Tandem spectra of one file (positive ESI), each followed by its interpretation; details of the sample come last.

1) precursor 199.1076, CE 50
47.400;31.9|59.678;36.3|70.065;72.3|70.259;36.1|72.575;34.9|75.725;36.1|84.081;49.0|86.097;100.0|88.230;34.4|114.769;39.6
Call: Ion C9H15N2O3+, likely [M+H]+ of C9H14N2O3; structure open. Some main peaks are unassigned, so the spectrum may be mixed. The spectrum may be mixed. Observed at 908 s.

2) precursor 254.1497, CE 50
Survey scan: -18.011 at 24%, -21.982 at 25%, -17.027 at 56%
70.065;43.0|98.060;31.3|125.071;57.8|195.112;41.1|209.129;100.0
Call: Ion formula probably C12H20N3O3+. Confidence 0.70. Observed at 991 s.
Peak assignments: m/z 70.065 C4H8N+ | m/z 98.060 C5H8NO+ | m/z 125.071 C6H9N2O+ | m/z 195.112 C10H15N2O2+ | m/z 209.129 C11H17N2O2+

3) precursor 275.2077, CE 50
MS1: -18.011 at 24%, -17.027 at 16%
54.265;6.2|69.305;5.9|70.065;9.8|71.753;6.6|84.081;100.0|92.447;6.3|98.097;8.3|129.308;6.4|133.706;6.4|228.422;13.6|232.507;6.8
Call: Ion C12H27N4O3+, likely [M+H]+ of C12H26N4O3; structure open. Likely class: Carboxylic acids and derivatives. Confidence 0.80. Observed at 986 s.
Peak assignments: m/z 70.065 C4H8N+ | m/z 84.081 C5H10N+ | m/z 98.097 C6H12N+

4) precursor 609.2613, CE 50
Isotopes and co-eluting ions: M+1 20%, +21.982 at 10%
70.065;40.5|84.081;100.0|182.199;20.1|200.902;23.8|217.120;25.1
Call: By mass alone: 84.081 C5H10N+, 70.065 C4H8N+. Possible markers: 84.081 (lysine or pipecolate immonium), 70.065 (proline immonium). No formula scored well. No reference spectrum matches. Observed at 856 s.

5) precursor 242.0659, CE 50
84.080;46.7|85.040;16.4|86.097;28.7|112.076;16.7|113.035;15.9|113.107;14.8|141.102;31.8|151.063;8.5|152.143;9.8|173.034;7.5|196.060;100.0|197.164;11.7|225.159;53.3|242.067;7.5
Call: Ion C10H12NO6+, likely [M+H]+ of C10H11NO6; structure open. The spectrum may be mixed. Observed at 971 s.

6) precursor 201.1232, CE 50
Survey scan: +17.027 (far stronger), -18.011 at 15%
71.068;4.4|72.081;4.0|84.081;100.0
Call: Ion formula C9H17N2O3+; adduct and structure open. Confidence 0.98. Observed at 848 s.
Peak assignments: m/z 72.081 C4H10N+ | m/z 84.081 C5H10N+

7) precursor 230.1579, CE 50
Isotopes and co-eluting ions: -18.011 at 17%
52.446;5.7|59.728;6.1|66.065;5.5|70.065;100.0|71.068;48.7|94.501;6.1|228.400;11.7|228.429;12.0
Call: Ion formula C11H21N2O3+; adduct and structure open. What was isolated is the M+1 isotope of that ion. Confidence 0.93. Observed at 1194 s.

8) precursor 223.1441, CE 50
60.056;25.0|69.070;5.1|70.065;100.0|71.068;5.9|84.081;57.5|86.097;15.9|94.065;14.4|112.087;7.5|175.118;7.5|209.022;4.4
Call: Ion formula probably C12H19N2O2+. Confidence 0.78. The spectrum may be mixed. Observed at 877 s.
Peak assignments: m/z 69.070 C5H9+ | m/z 70.065 C4H8N+ | m/z 84.081 C5H10N+ | m/z 86.097 C5H12N+ | m/z 94.065 C6H8N+

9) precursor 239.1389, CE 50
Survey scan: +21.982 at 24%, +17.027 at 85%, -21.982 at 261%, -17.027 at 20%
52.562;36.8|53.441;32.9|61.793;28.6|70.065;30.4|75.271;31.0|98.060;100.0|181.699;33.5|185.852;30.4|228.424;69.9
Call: Ion C12H19N2O3+, likely [M+H]+ of C12H18N2O3; structure open. Some main peaks are unassigned, so the spectrum may be mixed. Observed at 996 s.

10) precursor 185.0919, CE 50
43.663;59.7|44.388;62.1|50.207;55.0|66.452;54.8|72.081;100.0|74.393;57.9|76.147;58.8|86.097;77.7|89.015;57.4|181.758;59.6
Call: Ion C8H13N2O3+, likely [M+H]+ of C8H12N2O3; structure open. Some main peaks are unassigned, so the spectrum may be mixed. The spectrum may be mixed. Observed at 1165 s.

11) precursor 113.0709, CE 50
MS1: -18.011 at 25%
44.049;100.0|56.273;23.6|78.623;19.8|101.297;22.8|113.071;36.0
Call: Ion C5H9N2O+, likely [M+H]+ of C5H8N2O; structure open. A better scan would help confirm this. Confidence 0.80. Observed at 1028 s.
Peak assignments: m/z 44.049 C2H6N+ | m/z 113.071 C5H9N2O+ precursor
Ranked candidates for C5H8N2O [M+H]+: 2,4-dimethyl-1,2-dihydroimidazol-5-one, CC1=NC(C)NC1=O: 0.21 | 1,2-dimethylimidazol-4-ol, Cc1nc(O)cn1C: 0.06 | not listed: 0.73

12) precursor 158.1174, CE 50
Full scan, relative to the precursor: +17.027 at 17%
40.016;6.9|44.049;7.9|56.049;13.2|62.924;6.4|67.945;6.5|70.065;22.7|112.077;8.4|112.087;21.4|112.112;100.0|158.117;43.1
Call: Ion C8H16NO2+, likely [M+H]+ of C8H15NO2; structure open. Confidence 0.81. Observed at 845 s.
Peak assignments: m/z 44.049 C2H6N+ | m/z 56.049 C3H6N+ | m/z 70.065 C4H8N+ | m/z 112.077 C6H10NO+ | m/z 112.112 C7H14N+ | m/z 158.117 C8H16NO2+ precursor
Ranked candidates for C8H15NO2 [M+H]+: 2-(ethenylamino)-4-methylpentanoic acid, C=CNC(CC(C)C)C(=O)O: 0.18 | 2-methyl-4-(2-methylpropyl)-1,3-oxazolidin-5-one, CC(C)CC1NC(C)OC1=O: 0.09 | 2-(pentylideneamino)propanoic acid, CCCCC=NC(C)C(=O)O: 0.06 | C=CNC(C(=O)O)C(C)CC (in silico): 0.05 | not listed: 0.62

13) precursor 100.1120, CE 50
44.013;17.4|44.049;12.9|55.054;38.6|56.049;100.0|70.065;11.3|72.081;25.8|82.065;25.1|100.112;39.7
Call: Ion C6H14N+, likely [M+H]+ of C6H13N; structure open. Confidence 0.88. The spectrum may be mixed. Observed at 1108 s.
Peak assignments: m/z 44.049 C2H6N+ | m/z 55.054 C4H7+ | m/z 56.049 C3H6N+ | m/z 70.065 C4H8N+ | m/z 72.081 C4H10N+ | m/z 100.112 C6H14N+ precursor
Ranked candidates for C6H13N [M+H]+: Cyclohexylamine, NC1CCCCC1: 0.05 | 4-Methylpiperidine, CC1CCNCC1: 0.05 | Hexamethyleneimine, C1CCCNCC1: 0.04 | not listed: 0.86

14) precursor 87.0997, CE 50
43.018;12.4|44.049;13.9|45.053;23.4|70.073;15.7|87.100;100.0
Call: Ion formula C5H12N+; adduct and structure open. What was isolated is the M+1 isotope of that ion. Observed at 1068 s.

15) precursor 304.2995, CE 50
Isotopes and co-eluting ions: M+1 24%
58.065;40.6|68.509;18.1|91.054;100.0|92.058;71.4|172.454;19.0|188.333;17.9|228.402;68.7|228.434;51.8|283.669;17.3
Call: Ion formula C21H38N+; adduct and structure open. Some main peaks are unassigned, so the spectrum may be mixed. Observed at 987 s.

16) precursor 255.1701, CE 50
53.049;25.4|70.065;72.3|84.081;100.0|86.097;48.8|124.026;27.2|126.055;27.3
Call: Ion formula probably C13H23N2O3+. Confidence 0.57. The spectrum may be mixed. Observed at 991 s.
Peak assignments: m/z 70.065 C4H8N+ | m/z 84.081 C5H10N+ | m/z 86.097 C5H12N+ | m/z 124.026 C5H4N2O2+• | m/z 126.055 C6H8NO2+

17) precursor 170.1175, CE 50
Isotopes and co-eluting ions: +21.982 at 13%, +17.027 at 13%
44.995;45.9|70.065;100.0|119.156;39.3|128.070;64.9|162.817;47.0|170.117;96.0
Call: Ion C9H16NO2+, likely [M+H]+ of C9H15NO2; structure open. Confidence 0.80. Observed at 1031 s.
Peak assignments: m/z 70.065 C4H8N+ | m/z 128.070 C6H10NO2+ | m/z 170.117 C9H16NO2+ precursor

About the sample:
Organism or sample type: Escherichia coli
MS platform: Thermo Orbitrap Exploris 240
Time: 0 h
Material: culture supernatant
Treatment: untreated growth control
Strain: clinical isolate
Project: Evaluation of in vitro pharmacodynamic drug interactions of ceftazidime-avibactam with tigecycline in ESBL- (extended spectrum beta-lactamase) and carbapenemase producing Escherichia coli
